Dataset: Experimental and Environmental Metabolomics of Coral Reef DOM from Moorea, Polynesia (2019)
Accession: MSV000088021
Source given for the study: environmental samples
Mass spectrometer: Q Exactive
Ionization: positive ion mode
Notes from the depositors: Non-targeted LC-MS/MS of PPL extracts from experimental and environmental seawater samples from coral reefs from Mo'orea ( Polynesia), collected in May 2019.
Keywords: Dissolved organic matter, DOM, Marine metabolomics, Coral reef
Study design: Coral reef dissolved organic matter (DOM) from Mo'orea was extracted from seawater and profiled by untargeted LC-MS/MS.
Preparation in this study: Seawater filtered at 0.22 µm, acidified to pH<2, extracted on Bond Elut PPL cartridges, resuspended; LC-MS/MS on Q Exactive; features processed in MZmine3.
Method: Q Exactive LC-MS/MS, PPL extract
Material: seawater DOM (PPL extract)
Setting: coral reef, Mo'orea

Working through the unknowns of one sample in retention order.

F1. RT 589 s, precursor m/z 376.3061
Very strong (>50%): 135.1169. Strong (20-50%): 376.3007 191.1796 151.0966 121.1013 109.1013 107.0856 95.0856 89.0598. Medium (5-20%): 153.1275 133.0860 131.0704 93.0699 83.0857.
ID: Ion C20H42NO5+, likely [M+NH4]+ of C20H38O5; structure open. (p = 0.89).
Annotated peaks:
  191.1796 C14H23+
  153.1275 C10H17O+
  151.0966 C6H15O4+
  135.1169 C10H15+
  131.0704 C6H11O3+
  121.1013 C9H13+
  109.1013 C8H13+
  107.0856 C8H11+
  95.0856 C7H11+
  93.0699 C7H9+
  83.0857 C6H11+

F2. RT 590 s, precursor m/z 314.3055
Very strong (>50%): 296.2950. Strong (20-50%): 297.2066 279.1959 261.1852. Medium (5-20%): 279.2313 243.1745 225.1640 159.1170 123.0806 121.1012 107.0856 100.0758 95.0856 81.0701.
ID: Ion C19H40NO2+, likely [M+H]+ of C19H39NO2; structure open. (p = 0.79).
Annotated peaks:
  296.2950 C19H38NO+ (loss of H2O)
  123.0806 C8H11O+
  121.1012 C9H13+
  107.0856 C8H11+
  100.0758 C5H10NO+
  95.0856 C7H11+
  81.0701 C6H9+

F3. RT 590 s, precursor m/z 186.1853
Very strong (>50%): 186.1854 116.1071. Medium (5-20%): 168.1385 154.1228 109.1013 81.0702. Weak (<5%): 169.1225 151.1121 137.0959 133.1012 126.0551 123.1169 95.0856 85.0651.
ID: [M+H]+ of C11H23NO; a weak lead is N-pentylhexanamide, CCCCCNC(=O)CCCCC or something close to it. (p = 0.53).
Annotated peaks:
  186.1854 precursor
  123.1169 C9H15+ (loss of C2H9NO)
  116.1071 C6H14NO+ (loss of C5H10)
  109.1013 C8H13+ (loss of C3H11NO)
  95.0856 C7H11+ (loss of C4H13NO)
  85.0651 C5H9O+
  81.0702 C6H9+

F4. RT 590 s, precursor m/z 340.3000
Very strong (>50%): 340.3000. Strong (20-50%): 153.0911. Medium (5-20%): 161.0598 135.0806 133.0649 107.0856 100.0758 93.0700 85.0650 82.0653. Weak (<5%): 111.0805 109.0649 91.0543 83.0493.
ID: By mass alone: 135.0806 C9H11O+, 111.0805 C7H11O+, 109.0649 C7H9O+, 107.0856 C8H11+, 100.0758 C5H10NO+, 93.0700 C7H9+, 91.0543 C7H7+, 85.0650 C5H9O+, 83.0493 C5H7O+, 82.0653 C5H8N+.

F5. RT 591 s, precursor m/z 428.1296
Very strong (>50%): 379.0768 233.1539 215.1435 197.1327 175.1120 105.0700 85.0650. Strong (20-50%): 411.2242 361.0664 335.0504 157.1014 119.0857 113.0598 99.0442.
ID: Formula candidates: C17H22N3O10+ 0.20. By mass alone: 157.1014 C12H13+, 119.0857 C9H11+, 113.0598 C6H9O2+, 105.0700 C8H9+, 99.0442 C5H7O2+, 85.0650 C5H9O+.

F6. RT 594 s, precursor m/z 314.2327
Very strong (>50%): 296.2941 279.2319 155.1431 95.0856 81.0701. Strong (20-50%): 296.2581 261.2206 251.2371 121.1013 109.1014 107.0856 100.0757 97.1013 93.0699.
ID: The ion is C17H32NO4+. (p = 0.90).
Annotated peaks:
  155.1431 C10H19O+
  121.1013 C9H13+
  109.1014 C8H13+
  107.0856 C8H11+
  97.1013 C7H13+
  95.0856 C7H11+
  93.0699 C7H9+
  81.0701 C6H9+

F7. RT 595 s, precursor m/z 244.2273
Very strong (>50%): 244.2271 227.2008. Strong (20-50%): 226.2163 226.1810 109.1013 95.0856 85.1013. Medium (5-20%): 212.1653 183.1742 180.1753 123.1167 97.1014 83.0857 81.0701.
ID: [M+H]+ of C14H29NO2; a weak lead is N-(3-hydroxypropyl)undecanamide, CCCCCCCCCCC(=O)NCCCO or something close to it. Class: Organonitrogen compounds. (p = 0.52).
Candidates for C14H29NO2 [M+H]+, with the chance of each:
  0.30 N-lauroylethanolamine, CCCCCCCCCCCC(=O)NCCO
  0.11 N-(3-hydroxypropyl)undecanamide, CCCCCCCCCCC(=O)NCCCO
  0.05 2-aminoethyl dodecanoate, CCCCCCCCCCCC(=O)OCCN
  0.54 something else
Annotated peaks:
  244.2271 precursor
  227.2008 C14H27O2+ (loss of NH3)
  226.2163 C14H28NO+ (loss of H2O)
  183.1742 C12H23O+ (loss of C2H7NO)
  180.1753 C12H22N+ (loss of C2H8O2)
  123.1167 C9H15+
  109.1013 C8H13+
  97.1014 C7H13+
  95.0856 C7H11+
  85.1013 C6H13+
  83.0857 C6H11+
  81.0701 C6H9+

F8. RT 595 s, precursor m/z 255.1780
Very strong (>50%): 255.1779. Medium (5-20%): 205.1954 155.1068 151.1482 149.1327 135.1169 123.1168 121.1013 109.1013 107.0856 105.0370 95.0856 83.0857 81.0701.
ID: Best ion formula, uncertain: C15H27OS+. (p = 0.76).
Annotated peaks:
  255.1779 precursor
  205.1954 C15H25+ (loss of H2OS)
  151.1482 C11H19+
  149.1327 C11H17+
  135.1169 C10H15+
  123.1168 C9H15+
  121.1013 C9H13+
  109.1013 C8H13+
  107.0856 C8H11+
  105.0370 C4H9OS+
  95.0856 C7H11+
  83.0857 C6H11+
  81.0701 C6H9+

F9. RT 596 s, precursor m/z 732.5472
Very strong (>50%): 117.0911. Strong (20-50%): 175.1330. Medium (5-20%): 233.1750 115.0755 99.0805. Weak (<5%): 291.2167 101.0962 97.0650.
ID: Likely PPG (12), CC(O)COC(C)COC(C)COC(C)COC(C)COC(C)COC(C)COC(C)COC(C)COC(C)COC(C)COC(C)CO (C36H74O13, [M+NH4]+). Class: Organooxygen compounds. (p = 0.89).
Candidates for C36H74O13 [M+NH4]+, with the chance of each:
  0.89 PPG (12), CC(O)COC(C)COC(C)COC(C)COC(C)COC(C)COC(C)COC(C)COC(C)COC(C)COC(C)COC(C)CO
  0.11 something else
Annotated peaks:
  291.2167 C15H31O5+
  233.1750 C12H25O4+
  175.1330 C9H19O3+
  117.0911 C6H13O2+
  115.0755 C6H11O2+
  101.0962 C6H13O+
  99.0805 C6H11O+

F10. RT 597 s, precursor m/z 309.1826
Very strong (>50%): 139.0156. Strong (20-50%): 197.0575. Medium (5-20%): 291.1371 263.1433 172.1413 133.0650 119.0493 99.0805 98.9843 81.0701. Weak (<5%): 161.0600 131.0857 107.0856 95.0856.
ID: Best ion formula, uncertain: C14H30O5P+. (p = 0.59).
Annotated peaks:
  197.0575 C6H14O5P+
  139.0156 C3H8O4P+
  133.0650 C9H9O+
  131.0857 C10H11+
  119.0493 C8H7O+
  107.0856 C8H11+
  99.0805 C6H11O+
  98.9843 H4O4P+
  95.0856 C7H11+
  81.0701 C6H9+

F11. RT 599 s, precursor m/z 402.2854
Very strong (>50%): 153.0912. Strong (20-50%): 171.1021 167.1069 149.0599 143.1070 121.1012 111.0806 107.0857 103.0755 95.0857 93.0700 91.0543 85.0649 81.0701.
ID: Ion C21H40NO6+, likely [M+NH4]+ of C21H36O6; structure open. (p = 0.82).
Annotated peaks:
  171.1021 C9H15O3+
  167.1069 C10H15O2+
  153.0912 C9H13O2+
  149.0599 C9H9O2+
  143.1070 C8H15O2+
  121.1012 C9H13+
  111.0806 C7H11O+
  107.0857 C8H11+
  103.0755 C5H11O2+
  95.0857 C7H11+
  93.0700 C7H9+
  91.0543 C7H7+
  85.0649 C5H9O+
  81.0701 C6H9+

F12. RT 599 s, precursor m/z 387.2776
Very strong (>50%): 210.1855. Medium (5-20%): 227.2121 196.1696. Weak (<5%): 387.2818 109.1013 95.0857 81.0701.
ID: Formula candidates: C21H40ClN2O2+ 0.13.

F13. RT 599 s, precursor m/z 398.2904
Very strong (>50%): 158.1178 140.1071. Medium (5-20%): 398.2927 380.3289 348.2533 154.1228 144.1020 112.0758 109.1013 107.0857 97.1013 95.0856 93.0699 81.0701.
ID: Best ion formula, uncertain: C22H40NO5+. (p = 0.84).
Annotated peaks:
  398.2927 precursor
  348.2533 C21H34NO3+ (loss of CH6O2)
  158.1178 C8H16NO2+
  154.1228 C9H16NO+
  144.1020 C7H14NO2+
  140.1071 C8H14NO+
  112.0758 C6H10NO+
  109.1013 C8H13+
  107.0857 C8H11+
  97.1013 C7H13+
  95.0856 C7H11+
  93.0699 C7H9+
  81.0701 C6H9+

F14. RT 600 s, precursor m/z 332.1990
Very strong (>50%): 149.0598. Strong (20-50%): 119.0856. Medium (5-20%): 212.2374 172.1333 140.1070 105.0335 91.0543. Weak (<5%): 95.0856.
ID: Best ion formula, uncertain: C18H31KNO2+. This ion alone may not settle the call. (p = 0.59).
Annotated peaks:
  212.2374 C14H30N+
  172.1333 C9H18NO2+
  149.0598 C9H9O2+
  140.1070 C8H14NO+
  119.0856 C9H11+
  105.0335 C7H5O+
  91.0543 C7H7+

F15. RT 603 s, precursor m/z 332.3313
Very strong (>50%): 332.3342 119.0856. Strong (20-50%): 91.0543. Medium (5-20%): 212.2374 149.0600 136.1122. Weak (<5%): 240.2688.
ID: Formula candidates: C23H42N+ 0.72. If C23H42N+: fragments: 240.2688 C16H34N+, 212.2374 C14H30N+, 136.1122 C9H14N+, 119.0856 C9H11+, 91.0543 C7H7+.
